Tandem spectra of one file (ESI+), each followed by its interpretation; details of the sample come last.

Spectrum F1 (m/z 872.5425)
89.060 (100) C4H9O2+ from *CCOCCO, 133.086 (56) C6H13O3+ from *CCOCCOCCO, 87.044 (26) C4H7O2+, 177.112 (11) C8H17O4+ from *CCOCCOCCOCCO, 131.070 (6) C6H11O3+
[M+NH4]+ of C38H78O20, probably OCCOCCOCCOCCOCCOCCOCCOCCOCCOCCOCCOCCOCCOCCOCCOCCOCCOCCOCCO. Estimated probability 0.73. Observed at 5.1 min.
Ranked candidates for C38H78O20 [M+NH4]+: OCCOCCOCCOCCOCCOCCOCCOCCOCCOCCOCCOCCOCCOCCOCCOCCOCCOCCOCCO 0.73; other 0.27

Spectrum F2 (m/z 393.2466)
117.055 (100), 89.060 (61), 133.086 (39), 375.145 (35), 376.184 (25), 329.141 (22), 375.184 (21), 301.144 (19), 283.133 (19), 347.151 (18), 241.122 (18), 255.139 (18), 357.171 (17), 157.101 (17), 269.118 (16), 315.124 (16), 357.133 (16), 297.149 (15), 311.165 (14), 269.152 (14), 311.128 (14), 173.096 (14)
Low-mass fragments fit 173.096 C12H13O+, 157.101 C12H13+, 133.086 C6H13O3+, 117.055 C5H9O3+, 89.060 C4H9O2+. Often a marker: 133.086 (polyethylene glycol unit), 89.060 (polyethylene glycol unit); isomers are possible. No confident formula. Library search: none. Observed at 5.5 min.

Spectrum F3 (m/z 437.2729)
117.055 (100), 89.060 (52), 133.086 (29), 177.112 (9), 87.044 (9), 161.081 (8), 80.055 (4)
Low-mass fragments fit 161.081 C7H13O4+, 133.086 C6H13O3+, 117.055 C5H9O3+, 89.060 C4H9O2+, 87.044 C4H7O2+. Often a marker: 133.086 (polyethylene glycol unit), 89.060 (polyethylene glycol unit); isomers are possible. No confident formula. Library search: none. Observed at 5.6 min.

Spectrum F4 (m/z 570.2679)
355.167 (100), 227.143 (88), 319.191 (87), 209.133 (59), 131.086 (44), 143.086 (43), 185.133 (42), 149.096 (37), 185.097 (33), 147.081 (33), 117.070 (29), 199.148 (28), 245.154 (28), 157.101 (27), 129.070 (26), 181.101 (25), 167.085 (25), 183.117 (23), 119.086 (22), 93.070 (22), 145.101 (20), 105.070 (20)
Low-mass fragments fit 157.101 C12H13+, 149.096 C10H13O+, 145.101 C11H13+, 143.086 C11H11+, 131.086 C10H11+, 129.070 C10H9+, 119.086 C9H11+, 117.070 C9H9+, 105.070 C8H9+, 93.070 C7H9+. No confident formula. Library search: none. Observed at 6.6 min.

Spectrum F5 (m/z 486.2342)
169.122 (100) C10H17O2+, 101.060 (91) C5H9O2+, 89.060 (46) C4H9O2+, 133.086 (39) C6H13O3+, 451.202 (11), 99.044 (10) C5H7O2+, 117.055 (10) C5H9O3+, 433.185 (10), 419.170 (8) C22H27O8+, 327.200 (8), 405.196 (7), 143.107 (7) C8H15O2+, 177.113 (7) C8H17O4+, 107.086 (7) C8H11+, 391.179 (7), 109.065 (6) C7H9O+, 359.149 (6) C20H23O6+, 125.096 (6) C8H13O+, 373.165 (6) C21H25O6+, 355.154 (5) C21H23O5+, 135.081 (5) C9H11O+, 87.044 (5) C4H7O2+
Likely formula C23H32O10 ([M+NH4]+, ion C23H36NO10+). Estimated probability 0.85. Observed at 6.6 min.

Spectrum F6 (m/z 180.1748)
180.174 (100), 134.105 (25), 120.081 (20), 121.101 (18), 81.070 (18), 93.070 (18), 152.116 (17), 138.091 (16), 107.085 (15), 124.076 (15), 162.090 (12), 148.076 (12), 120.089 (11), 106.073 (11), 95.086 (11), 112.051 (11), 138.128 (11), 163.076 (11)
Tentative composition C12H22N+. Observed at 7.2 min.

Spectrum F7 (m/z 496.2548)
461.224 (100), 443.204 (89), 119.086 (64) C9H11+, 415.213 (62), 383.189 (61), 107.086 (60) C8H11+, 109.065 (57) C7H9O+, 187.112 (55) C13H15O+, 95.086 (53) C7H11+, 123.081 (53) C8H11O+, 161.096 (52) C11H13O+, 145.101 (51) C11H13+, 133.101 (51) C10H13+, 479.237 (50), 397.205 (49), 429.195 (48), 109.101 (47) C8H13+, 121.101 (47) C9H13+, 157.101 (47) C12H13+, 105.070 (46) C8H9+, 203.108 (46) C13H15O2+, 135.081 (46) C9H11O+
Likely formula C25H34O9 ([M+NH4]+, ion C25H38NO9+). Estimated probability 0.96. Observed at 7.2 min.

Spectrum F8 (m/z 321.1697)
279.095 (100), 303.159 (59) C18H23O4+, 321.171 (47) precursor, 257.154 (33) C17H21O2+, 139.075 (32) C8H11O2+, 243.138 (32) C16H19O2+, 275.164 (29) C17H23O3+, 109.101 (28) C8H13+, 261.149 (26) C16H21O3+, 93.070 (26) C7H9+, 145.101 (25) C11H13+, 107.086 (25) C8H11+, 285.149 (24) C18H21O3+, 159.117 (23) C12H15+, 119.086 (23) C9H11+, 111.080 (22) C7H11O+, 105.070 (20) C8H9+, 201.128 (20) C14H17O+, 95.086 (19) C7H11+, 197.133 (19) C15H17+, 143.086 (19) C11H11+, 133.101 (19) C10H13+
Likely formula C18H24O5 ([M+H]+, ion C18H25O5+). Estimated probability 0.87. Observed at 7.6 min.

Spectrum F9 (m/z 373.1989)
373.200 (100) precursor, 355.190 (11), 113.060 (5) C6H9O2+, 93.070 (5) C7H9+, 355.153 (5), 295.169 (5) C20H23O2+, 109.065 (5) C7H9O+, 133.101 (5) C10H13+, 119.085 (5) C9H11+, 95.086 (5) C7H11+, 107.086 (5) C8H11+, 157.101 (4) C12H13+, 171.117 (4) C13H15+, 121.101 (4) C9H13+, 105.070 (4) C8H9+, 123.080 (4) C8H11O+, 135.080 (4) C9H11O+, 327.159 (4), 211.113 (4), 309.186 (4), 83.049 (4) C5H7O+, 295.133 (4)
Tentative composition C20H30NaO5+. Estimated probability 0.57. Observed at 7.8 min.

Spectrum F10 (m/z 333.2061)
315.159 (100), 333.208 (81) precursor, 145.101 (64) C11H13+, 287.164 (63) C18H23O3+, 227.143 (61) C16H19O+, 171.117 (60) C13H15+, 93.070 (60) C7H9+, 315.196 (59) C20H27O3+, 159.117 (57) C12H15+, 255.138 (57) C17H19O2+, 269.154 (55) C18H21O2+, 81.070 (54) C6H9+, 297.149 (54), 157.101 (53) C12H13+, 107.086 (52) C8H11+, 273.149 (51) C17H21O3+, 213.128 (50) C15H17O+, 109.065 (49) C7H9O+, 187.112 (49) C13H15O+, 191.107 (49) C12H15O2+, 119.086 (47) C9H11+, 185.133 (46) C14H17+
Composition C20H29O4+; not identified further. Estimated probability 1.00. Observed at 7.8 min.

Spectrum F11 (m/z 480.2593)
445.228 (100), 399.222 (58), 427.212 (58) C25H31O6+, 463.243 (56), 121.101 (46) C9H13+, 133.101 (44) C10H13+, 95.086 (43) C7H11+, 109.065 (41) C7H9O+, 107.086 (39) C8H11+, 95.049 (38) C6H7O+, 135.080 (38) C9H11O+, 145.101 (38) C11H13+, 177.091 (37) C11H13O2+, 385.205 (36), 367.191 (34) C23H27O4+, 119.086 (33) C9H11+, 417.190 (31) C23H29O7+, 97.065 (31) C6H9O+, 123.081 (31) C8H11O+, 161.096 (31) C11H13O+, 159.118 (31) C12H15+, 413.198 (30)
Likely formula C25H34O8 ([M+NH4]+, ion C25H38NO8+). Estimated probability 0.91. Observed at 7.9 min.

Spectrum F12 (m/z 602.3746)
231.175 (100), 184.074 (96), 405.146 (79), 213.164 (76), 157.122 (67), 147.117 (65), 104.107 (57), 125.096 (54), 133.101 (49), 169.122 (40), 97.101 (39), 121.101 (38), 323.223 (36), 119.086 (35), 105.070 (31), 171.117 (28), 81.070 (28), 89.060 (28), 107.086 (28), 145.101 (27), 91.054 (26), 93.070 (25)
Low-mass fragments fit 171.117 C13H15+, 169.122 C10H17O2+, 157.122 C9H17O2+, 147.117 C11H15+, 145.101 C11H13+, 133.101 C10H13+, 125.096 C8H13O+, 121.101 C9H13+, 119.086 C9H11+, 107.086 C8H11+, 105.070 C8H9+, 104.107 C5H14NO+, 97.101 C7H13+, 93.070 C7H9+, 91.054 C7H7+, 89.060 C4H9O2+, 81.070 C6H9+. Often a marker: 104.107 (choline), 91.054 (benzyl or tropylium), 89.060 (polyethylene glycol unit); isomers are possible. No confident formula. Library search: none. Observed at 8.1 min.

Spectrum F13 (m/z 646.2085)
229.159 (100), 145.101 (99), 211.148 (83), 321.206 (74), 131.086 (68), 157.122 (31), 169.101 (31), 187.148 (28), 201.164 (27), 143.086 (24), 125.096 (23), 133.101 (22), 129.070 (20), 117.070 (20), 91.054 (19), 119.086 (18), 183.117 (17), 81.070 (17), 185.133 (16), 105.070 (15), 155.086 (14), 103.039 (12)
Low-mass fragments fit 169.101 C13H13+, 157.122 C9H17O2+, 155.086 C12H11+, 145.101 C11H13+, 143.086 C11H11+, 133.101 C10H13+, 131.086 C10H11+, 129.070 C10H9+, 125.096 C8H13O+, 119.086 C9H11+, 117.070 C9H9+, 105.070 C8H9+, 103.039 C4H7O3+, 91.054 C7H7+, 81.070 C6H9+. Often a marker: 91.054 (benzyl or tropylium); isomers are possible. Formula candidates: C38H32NO9+ 0.13. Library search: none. Observed at 8.2 min.

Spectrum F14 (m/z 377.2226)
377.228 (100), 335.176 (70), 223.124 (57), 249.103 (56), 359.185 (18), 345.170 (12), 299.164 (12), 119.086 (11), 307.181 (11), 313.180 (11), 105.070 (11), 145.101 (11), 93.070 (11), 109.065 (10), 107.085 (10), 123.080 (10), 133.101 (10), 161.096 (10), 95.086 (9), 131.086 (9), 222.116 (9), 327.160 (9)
Neutral losses: C3H6 to 335.176. Low-mass fragments fit 145.101 C11H13+, 133.101 C10H13+, 131.086 C10H11+, 123.080 C8H11O+, 119.086 C9H11+, 109.065 C7H9O+, 107.085 C8H11+, 105.070 C8H9+, 95.086 C7H11+, 93.070 C7H9+. Formula candidates: C24H29N2O2+ 0.44. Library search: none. Observed at 8.2 min.

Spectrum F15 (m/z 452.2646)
417.183 (100), 435.196 (78), 357.170 (72) C21H25O5+, 403.172 (69), 417.230 (66), 399.222 (54), 371.183 (48), 385.159 (47), 107.086 (46) C8H11+, 133.101 (46) C10H13+, 371.224 (45), 93.070 (43) C7H9+, 389.196 (43) C22H29O6+, 119.086 (42) C9H11+, 339.159 (42) C21H23O4+, 399.170 (41), 339.190 (41), 375.179 (39), 121.102 (38) C9H13+, 171.117 (37) C13H15+, 329.175 (37), 175.112 (36) C12H15O+
Composition C24H38NO7+; not identified further. Estimated probability 0.97. Observed at 8.2 min.

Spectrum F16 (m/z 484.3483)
101.060 (100) C5H9O2+, 157.123 (13) C9H17O2+, 117.055 (11) C5H9O3+, 125.096 (10) C8H13O+, 97.101 (6) C7H13+, 89.060 (4) C4H9O2+
Likely formula C23H46O9 ([M+NH4]+, ion C23H50NO9+). Estimated probability 0.84. Observed at 8.7 min.

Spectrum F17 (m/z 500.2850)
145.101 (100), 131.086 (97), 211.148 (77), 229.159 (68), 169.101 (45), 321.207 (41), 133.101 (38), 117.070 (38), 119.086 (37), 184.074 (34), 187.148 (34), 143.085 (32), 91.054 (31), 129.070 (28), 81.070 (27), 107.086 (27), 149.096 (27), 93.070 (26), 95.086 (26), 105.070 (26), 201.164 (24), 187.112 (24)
Formula candidates: C25H42NO9+ 0.71. Top candidate: [M+NH4]+ of C25H38O9. Assuming C25H42NO9+: assigned ions: 321.207 C19H29O4+, 229.159 C16H21O+, 211.148 C16H19+, 201.164 C15H21+, 187.148 C14H19+, 187.112 C13H15O+, 169.101 C13H13+, 149.096 C10H13O+, 145.101 C11H13+, 143.085 C11H11+, 133.101 C10H13+, 131.086 C10H11+, 129.070 C10H9+, 119.086 C9H11+, 117.070 C9H9+, 107.086 C8H11+, 105.070 C8H9+, 95.086 C7H11+, 93.070 C7H9+, 91.054 C7H7+, 81.070 C6H9+. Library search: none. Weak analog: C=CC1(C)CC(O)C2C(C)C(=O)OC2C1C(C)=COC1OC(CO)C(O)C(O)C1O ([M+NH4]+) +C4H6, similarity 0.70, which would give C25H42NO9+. Observed at 9.1 min.

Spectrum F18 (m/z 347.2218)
347.221 (100) precursor, 329.174 (51), 119.085 (50) C9H11+, 107.086 (50) C8H11+, 81.070 (47) C6H9+, 91.054 (46) C7H7+, 105.070 (46) C8H9+, 131.085 (46) C10H11+, 329.212 (45) C21H29O3+, 93.070 (45) C7H9+, 145.101 (45) C11H13+, 135.080 (41) C9H11O+, 311.306 (40), 95.086 (40) C7H11+, 149.096 (40) C10H13O+, 157.101 (40) C12H13+, 133.101 (39) C10H13+, 171.117 (39) C13H15+, 315.159 (36), 121.101 (35) C9H13+, 159.117 (35) C12H15+, 185.133 (35) C14H17+
Likely formula C21H30O4 ([M+H]+, ion C21H31O4+). Estimated probability 0.84. Observed at 9.3 min.
Ranked candidates for C21H30O4 [M+H]+: Corticosterone, CC12CCC(=O)C=C1CCC1C2C(O)CC2(C)C(C(=O)CO)CCC12 0.14; COC(=O)C1=CCCC(C)=CC2OCC(C)=C2CCC2(C)OC2CC1 0.03; other 0.83

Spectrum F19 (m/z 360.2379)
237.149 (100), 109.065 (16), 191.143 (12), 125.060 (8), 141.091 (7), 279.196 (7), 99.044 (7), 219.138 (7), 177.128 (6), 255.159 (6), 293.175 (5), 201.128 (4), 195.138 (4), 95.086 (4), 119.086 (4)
Tentative composition C18H34NO6+. Another ion of the same compound would help confirm this. Some main peaks are unassigned, so the spectrum may be mixed. Observed at 9.3 min.

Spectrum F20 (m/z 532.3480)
494.348 (100), 496.353 (18), 109.101 (18) C8H13+, 93.070 (18) C7H9+, 107.086 (17) C8H11+, 145.101 (17) C11H13+, 121.101 (16) C9H13+, 119.086 (16) C9H11+, 133.101 (16) C10H13+, 95.086 (15) C7H11+, 105.070 (15) C8H9+, 81.070 (15) C6H9+, 91.055 (14) C7H7+, 135.081 (13) C9H11O+, 123.081 (13) C8H11O+, 159.117 (13) C12H15+, 131.086 (12) C10H11+, 173.096 (12) C12H13O+, 109.065 (12) C7H9O+, 157.102 (12) C12H13+, 95.049 (11) C6H7O+, 79.054 (10) C6H7+
Likely formula C27H46O9 ([M+NH4]+, ion C27H50NO9+). Another ion of the same compound would help confirm this. Estimated probability 0.83. Observed at 9.5 min.

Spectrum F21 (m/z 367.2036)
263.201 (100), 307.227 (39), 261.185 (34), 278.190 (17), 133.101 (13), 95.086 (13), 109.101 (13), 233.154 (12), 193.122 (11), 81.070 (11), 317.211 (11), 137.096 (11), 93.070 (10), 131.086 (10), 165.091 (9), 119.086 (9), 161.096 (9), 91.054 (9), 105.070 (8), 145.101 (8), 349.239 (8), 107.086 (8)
Low-mass fragments fit 165.091 C10H13O2+, 145.101 C11H13+, 137.096 C9H13O+, 133.101 C10H13+, 131.086 C10H11+, 119.086 C9H11+, 109.101 C8H13+, 107.086 C8H11+, 105.070 C8H9+, 95.086 C7H11+, 93.070 C7H9+, 91.054 C7H7+, 81.070 C6H9+. Formula candidates: C20H32O4P+ 0.20. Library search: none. Observed at 10.3 min.

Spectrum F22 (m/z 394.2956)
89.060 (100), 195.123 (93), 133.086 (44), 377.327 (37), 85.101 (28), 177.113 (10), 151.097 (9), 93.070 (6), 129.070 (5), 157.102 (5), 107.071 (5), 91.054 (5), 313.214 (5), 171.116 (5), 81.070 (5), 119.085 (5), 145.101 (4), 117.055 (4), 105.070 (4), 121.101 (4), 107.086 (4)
Low-mass fragments fit 151.097 C6H15O4+, 133.086 C6H13O3+, 129.070 C10H9+, 93.070 C7H9+, 89.060 C4H9O2+, 85.101 C6H13+. Often a marker: 133.086 (polyethylene glycol unit), 89.060 (polyethylene glycol unit); isomers are possible. No confident formula. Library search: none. Observed at 10.8 min.

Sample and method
Source given for the study: Ocean Environmental Samples
MS platform: Q Exactive
Run details: method: Q Exactive
Project: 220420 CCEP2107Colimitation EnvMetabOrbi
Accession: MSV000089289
